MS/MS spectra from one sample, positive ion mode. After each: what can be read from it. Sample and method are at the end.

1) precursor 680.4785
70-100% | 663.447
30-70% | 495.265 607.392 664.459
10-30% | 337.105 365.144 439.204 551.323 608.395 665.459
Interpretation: Likely Tris(2,4-di-tert-butylphenyl)phosphate, CC(C)(C)c1ccc(OP(=O)(Oc2ccc(C(C)(C)C)cc2C(C)(C)C)Oc2ccc(C(C)(C)C)cc2C(C)(C)C)c(C(C)(C)C)c1 (C42H63O4P, [M+NH4]+). It comes off at 6.4 min.
Assigned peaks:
663.447: C42H64O4P+ (NH3 lost)
607.392: C38H56O4P+ (C4H11N lost)
551.323: C34H48O4P+
495.265: C30H40O4P+
439.204: C26H32O4P+
Ranked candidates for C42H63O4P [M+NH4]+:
Tris(2,4-di-tert-butylphenyl)phosphate, CC(C)(C)c1ccc(OP(=O)(Oc2ccc(C(C)(C)C)cc2C(C)(C)C)Oc2ccc(C(C)(C)C)cc2C(C)(C)C)c(C(C)(C)C)c1 0.78
not listed 0.22

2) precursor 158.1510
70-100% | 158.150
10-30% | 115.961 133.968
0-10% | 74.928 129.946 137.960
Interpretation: Reads as inorganic or metal-containing ion. This scan alone may not settle the call. It comes off at 6.4 min.

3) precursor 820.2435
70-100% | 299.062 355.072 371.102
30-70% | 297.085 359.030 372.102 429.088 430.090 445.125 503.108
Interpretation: Reads as siloxane background ion. This scan alone may not settle the call. It comes off at 6.4 min.

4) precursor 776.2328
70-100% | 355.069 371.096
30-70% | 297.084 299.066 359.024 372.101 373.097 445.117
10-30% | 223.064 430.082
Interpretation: Reads as siloxane background ion. This scan alone may not settle the call. It comes off at 6.4 min.

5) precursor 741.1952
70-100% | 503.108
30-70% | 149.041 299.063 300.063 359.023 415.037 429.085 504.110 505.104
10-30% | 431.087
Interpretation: Reads as siloxane background ion. It comes off at 6.4 min.

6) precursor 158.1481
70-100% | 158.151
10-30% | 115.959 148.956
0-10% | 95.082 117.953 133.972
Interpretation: Reads as inorganic or metal-containing ion. This scan alone may not settle the call. It comes off at 6.4 min.

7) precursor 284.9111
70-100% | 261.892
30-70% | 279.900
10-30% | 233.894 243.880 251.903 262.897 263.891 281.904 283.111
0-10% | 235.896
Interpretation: Reads as inorganic or metal-containing ion. This scan alone may not settle the call. It comes off at 6.5 min.

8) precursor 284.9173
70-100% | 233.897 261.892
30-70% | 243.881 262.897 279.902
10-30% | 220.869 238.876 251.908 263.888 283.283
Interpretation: Reads as inorganic or metal-containing ion. It comes off at 6.7 min.

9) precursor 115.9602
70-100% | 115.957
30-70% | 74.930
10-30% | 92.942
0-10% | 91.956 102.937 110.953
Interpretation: Reads as inorganic or metal-containing ion. It comes off at 6.8 min.

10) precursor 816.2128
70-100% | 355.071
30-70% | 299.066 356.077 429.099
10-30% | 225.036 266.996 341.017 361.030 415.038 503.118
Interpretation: Reads as siloxane background ion. This scan alone may not settle the call. It comes off at 6.8 min.

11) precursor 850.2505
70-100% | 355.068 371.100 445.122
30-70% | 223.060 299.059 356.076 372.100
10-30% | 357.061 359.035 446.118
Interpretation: Reads as siloxane background ion. This scan alone may not settle the call. It comes off at 6.8 min.

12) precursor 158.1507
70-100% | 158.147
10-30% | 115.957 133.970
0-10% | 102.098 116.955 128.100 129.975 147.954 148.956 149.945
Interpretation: Reads as inorganic or metal-containing ion. This scan alone may not settle the call. It comes off at 7.0 min.

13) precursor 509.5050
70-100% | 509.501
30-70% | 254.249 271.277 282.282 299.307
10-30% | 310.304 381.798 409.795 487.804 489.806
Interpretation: Composition C32H65N2O2+; not identified further. This scan alone may not settle the call. It comes off at 7.0 min.

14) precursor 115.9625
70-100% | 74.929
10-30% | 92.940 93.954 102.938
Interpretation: Reads as inorganic or metal-containing ion. This scan alone may not settle the call. It comes off at 7.0 min.

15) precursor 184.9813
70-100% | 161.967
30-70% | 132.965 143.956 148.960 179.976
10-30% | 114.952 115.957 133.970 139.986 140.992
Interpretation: Reads as inorganic or metal-containing ion. It comes off at 7.1 min.

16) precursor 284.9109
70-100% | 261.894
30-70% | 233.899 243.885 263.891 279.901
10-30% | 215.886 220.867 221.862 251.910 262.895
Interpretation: Reads as inorganic or metal-containing ion. This scan alone may not settle the call. It comes off at 7.1 min.

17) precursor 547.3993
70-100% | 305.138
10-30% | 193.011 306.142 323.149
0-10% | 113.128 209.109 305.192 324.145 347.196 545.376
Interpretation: C33H55O6+; most likely C33H54O6 as [M+H]+. No structure assigned. Likely class: Benzene and substituted derivatives. It comes off at 7.2 min.
Assigned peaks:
323.149: C17H23O6+
305.138: C17H21O5+
193.011: C9H5O5+
Ranked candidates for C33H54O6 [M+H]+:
Tris(2-ethylhexyl)trimellitate, CCCCC(CC)COC(=O)c1ccc(C(=O)OCC(CC)CCCC)c(C(=O)OCC(CC)CCCC)c1 0.30
trioctyl benzene-1,2,4-tricarboxylate, CCCCCCCCOC(=O)c1ccc(C(=O)OCCCCCCCC)c(C(=O)OCCCCCCCC)c1 0.14
tris(6-methylheptyl) benzene-1,2,4-tricarboxylate, CC(C)CCCCCOC(=O)c1ccc(C(=O)OCCCCCC(C)C)c(C(=O)OCCCCCC(C)C)c1 0.09
trioctan-2-yl benzene-1,2,4-tricarboxylate, CCCCCCC(C)OC(=O)c1ccc(C(=O)OC(C)CCCCCC)c(C(=O)OC(C)CCCCCC)c1 0.04
not listed 0.43

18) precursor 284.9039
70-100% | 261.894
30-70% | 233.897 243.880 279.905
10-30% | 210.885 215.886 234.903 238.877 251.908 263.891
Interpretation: Reads as inorganic or metal-containing ion. It comes off at 7.2 min.

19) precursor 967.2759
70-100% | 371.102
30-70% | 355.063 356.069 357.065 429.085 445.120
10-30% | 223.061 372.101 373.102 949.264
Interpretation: Reads as siloxane background ion. This scan alone may not settle the call. It comes off at 7.3 min.

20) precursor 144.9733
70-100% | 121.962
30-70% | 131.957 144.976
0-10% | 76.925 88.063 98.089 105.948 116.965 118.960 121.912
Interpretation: Reads as inorganic or metal-containing ion. It comes off at 7.3 min.

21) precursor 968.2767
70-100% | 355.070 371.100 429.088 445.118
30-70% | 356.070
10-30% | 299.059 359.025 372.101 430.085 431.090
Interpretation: Reads as siloxane background ion. It comes off at 7.3 min.

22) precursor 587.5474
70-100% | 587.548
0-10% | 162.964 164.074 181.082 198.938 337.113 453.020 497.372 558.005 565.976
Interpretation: Composition C36H72N2NaO2+; not identified further. Another ion of the same compound would help confirm this. It comes off at 7.3 min.

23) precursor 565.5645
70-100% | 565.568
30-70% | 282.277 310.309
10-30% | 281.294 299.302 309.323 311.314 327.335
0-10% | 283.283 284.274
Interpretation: Likely N-[2-(hexadecanoylamino)ethyl]octadecanamide, CCCCCCCCCCCCCCCCCC(=O)NCCNC(=O)CCCCCCCCCCCCCCC or a close isomer (C36H72N2O2, [M+H]+). It comes off at 7.4 min.
Assigned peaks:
565.568: precursor
327.335: C20H43N2O+
310.309: C20H40NO+
309.323: C20H41N2+
299.302: C18H39N2O+
282.277: C18H36NO+
281.294: C18H37N2+
Ranked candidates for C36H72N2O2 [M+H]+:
N-[2-(hexadecanoylamino)ethyl]octadecanamide, CCCCCCCCCCCCCCCCCC(=O)NCCNC(=O)CCCCCCCCCCCCCCC 0.72
not listed 0.28

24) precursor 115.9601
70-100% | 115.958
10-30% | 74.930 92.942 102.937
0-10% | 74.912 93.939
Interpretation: Reads as inorganic or metal-containing ion. This scan alone may not settle the call. It comes off at 7.4 min.

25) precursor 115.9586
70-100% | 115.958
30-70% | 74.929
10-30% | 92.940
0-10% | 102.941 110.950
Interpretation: Reads as inorganic or metal-containing ion. It comes off at 7.4 min.

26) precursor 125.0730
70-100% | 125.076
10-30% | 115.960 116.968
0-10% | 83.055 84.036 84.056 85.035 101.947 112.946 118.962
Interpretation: Reads as inorganic or metal-containing ion. This scan alone may not settle the call. It comes off at 7.5 min.

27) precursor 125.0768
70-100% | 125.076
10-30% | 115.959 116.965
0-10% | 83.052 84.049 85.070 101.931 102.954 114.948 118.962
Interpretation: Reads as inorganic or metal-containing ion. It comes off at 7.5 min.

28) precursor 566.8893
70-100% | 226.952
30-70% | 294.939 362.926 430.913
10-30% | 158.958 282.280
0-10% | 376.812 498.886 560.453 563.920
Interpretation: Reads as inorganic or metal-containing ion. It comes off at 7.5 min.

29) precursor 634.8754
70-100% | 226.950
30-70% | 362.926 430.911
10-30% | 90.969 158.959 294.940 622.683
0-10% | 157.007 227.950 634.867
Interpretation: Reads as inorganic or metal-containing ion. It comes off at 7.5 min.

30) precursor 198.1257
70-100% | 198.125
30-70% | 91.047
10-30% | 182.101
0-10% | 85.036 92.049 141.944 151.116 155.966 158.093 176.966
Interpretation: Composition C14H16N+; not identified further. This scan alone may not settle the call. It comes off at 7.5 min.

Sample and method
Acquired on: maXis
Run type: blank
Title: DrugMetabolism
